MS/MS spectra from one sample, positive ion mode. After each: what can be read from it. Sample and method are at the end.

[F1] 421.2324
421.2299 100 C18H39NaO7P+ precursor
321.1379 92
146.9807 79 C2H5NaO4P+
221.0553 64
322.1491 17
203.0489 12
222.0615 11
146.9342 5
419.3023 5
242.1772 5
220.9937 5
180.0741 5
187.1024 5
323.1446 5
361.1478 4
112.1135 4
131.0856 4 C10H11+
249.1871 4
Which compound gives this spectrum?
The ion is C18H39NaO7P+. Class: Organic phosphoric acids and derivatives. Estimated probability 1.00. Elutes at 7.9 min.

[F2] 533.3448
225.1091 100 C10H18NaO4+
533.3436 55 C29H50NaO7+ precursor
331.2242 48
332.2224 10
226.1129 10
Which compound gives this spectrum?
Likely formula C29H50O7 ([M+Na]+, ion C29H50NaO7+). Estimated probability 0.76. Elutes at 7.8 min.

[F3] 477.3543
445.3282 100 C28H45O4+ (CH4O lost)
261.2198 45 C18H29O+
413.3059 40 C27H41O3+ (C2H8O2 lost)
446.3318 36
165.1263 33 C11H17O+
477.3539 27 C29H49O5+ precursor
125.0941 25
107.0865 24
395.2944 21 C27H39O2+ (C2H10O3 lost)
203.1259 20 C10H19O4+
133.1020 18
153.0900 18 C9H13O2+
173.1324 17 C13H17+
307.2287 16
105.0698 16 C8H9+
145.1014 16 C11H13+
289.2112 14
161.1286 14
Best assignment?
Best ion formula, uncertain: C29H49O5+. Estimated probability 0.78. Elutes at 7.2 min.

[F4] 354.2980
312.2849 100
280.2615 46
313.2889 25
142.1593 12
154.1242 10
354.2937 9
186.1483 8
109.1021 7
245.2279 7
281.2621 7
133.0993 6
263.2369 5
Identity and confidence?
Best ion formula, uncertain: C21H40NO3+. This scan alone may not settle the call. Much of the strong signal is not assigned to this ion. Elutes at 7.6 min.

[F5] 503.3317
225.1092 100 C10H18NaO4+
503.3335 67 C28H48NaO6+ precursor
211.0948 40
247.1295 31 C13H20NaO3+
501.3570 17
364.3325 16
365.3410 14 C24H45O2+ (C4H3NaO4 lost)
304.2085 12
248.1312 11
247.0884 10
121.1045 10
441.3299 8 C27H46NaO3+ (CH2O3 lost)
331.2204 8
109.0914 8
261.1507 7
171.1100 6
199.1498 6
215.1778 6
Best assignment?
Best ion formula, uncertain: C28H48NaO6+. Estimated probability 0.52. Elutes at 7.6 min.

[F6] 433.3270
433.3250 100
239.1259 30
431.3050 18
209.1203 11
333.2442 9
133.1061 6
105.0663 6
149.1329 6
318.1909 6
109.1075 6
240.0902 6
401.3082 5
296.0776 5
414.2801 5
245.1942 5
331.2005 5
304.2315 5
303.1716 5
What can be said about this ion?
Low-mass fragments fit 149.1329 C11H17+. No confident formula. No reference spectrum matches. Elutes at 7.7 min.

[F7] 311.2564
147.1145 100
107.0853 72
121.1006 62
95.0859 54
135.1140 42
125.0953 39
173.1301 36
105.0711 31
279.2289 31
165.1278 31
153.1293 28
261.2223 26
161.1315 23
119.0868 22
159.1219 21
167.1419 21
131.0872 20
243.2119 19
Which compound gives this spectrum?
Best ion formula, uncertain: C19H35O3+. Elutes at 7.3 min.

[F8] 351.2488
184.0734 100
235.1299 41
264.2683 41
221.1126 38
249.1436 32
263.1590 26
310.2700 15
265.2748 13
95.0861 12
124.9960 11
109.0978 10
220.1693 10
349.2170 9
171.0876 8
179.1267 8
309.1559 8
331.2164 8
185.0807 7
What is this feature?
Low-mass fragments fit 95.0861 C7H11+. No confident formula. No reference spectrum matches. Elutes at 7.2 min.

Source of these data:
Source given for the study: animalia
Instrument: maXis
Preparation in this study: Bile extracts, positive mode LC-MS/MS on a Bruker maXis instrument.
Material: bile
Method: positive mode LC-MS/MS, maXis
Project: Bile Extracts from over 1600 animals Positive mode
